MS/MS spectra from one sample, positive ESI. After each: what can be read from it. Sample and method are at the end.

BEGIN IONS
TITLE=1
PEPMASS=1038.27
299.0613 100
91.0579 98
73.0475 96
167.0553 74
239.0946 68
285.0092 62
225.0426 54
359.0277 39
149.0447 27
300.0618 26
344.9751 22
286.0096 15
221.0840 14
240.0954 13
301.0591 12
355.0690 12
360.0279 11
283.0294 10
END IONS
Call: Likely siloxane background ion. Confidence 0.95. RT 60.6 min.

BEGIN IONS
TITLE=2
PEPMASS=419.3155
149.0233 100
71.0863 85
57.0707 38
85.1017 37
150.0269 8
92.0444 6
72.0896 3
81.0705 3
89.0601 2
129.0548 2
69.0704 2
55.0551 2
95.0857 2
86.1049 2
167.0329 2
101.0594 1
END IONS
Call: Small ions: 85.1017 C6H13+, 71.0863 C5H11+, 57.0707 C4H9+. No formula scored well. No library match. RT 60.6 min.

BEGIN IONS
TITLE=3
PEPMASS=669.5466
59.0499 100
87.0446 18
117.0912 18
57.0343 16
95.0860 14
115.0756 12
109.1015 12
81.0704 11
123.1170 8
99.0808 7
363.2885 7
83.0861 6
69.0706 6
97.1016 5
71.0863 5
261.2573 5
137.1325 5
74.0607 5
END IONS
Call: Small ions: 123.1170 C9H15+, 117.0912 C6H13O2+, 115.0756 C6H11O2+, 109.1015 C8H13+, 99.0808 C6H11O+, 97.1016 C7H13+, 95.0860 C7H11+, 87.0446 C4H7O2+, 83.0861 C6H11+, 81.0704 C6H9+, 71.0863 C5H11+, 69.0706 C5H9+, 59.0499 C3H7O+, 57.0343 C3H5O+. No formula scored well. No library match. RT 60.5 min.

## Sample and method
Sample origin: Theonella swinhoei
MS platform: Q Exactive
Preparation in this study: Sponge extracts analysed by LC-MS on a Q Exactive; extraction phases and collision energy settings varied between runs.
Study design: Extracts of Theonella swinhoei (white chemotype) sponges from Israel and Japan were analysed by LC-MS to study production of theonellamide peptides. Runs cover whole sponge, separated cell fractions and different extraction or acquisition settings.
Study: Theonella swinhoei (white chemotype)
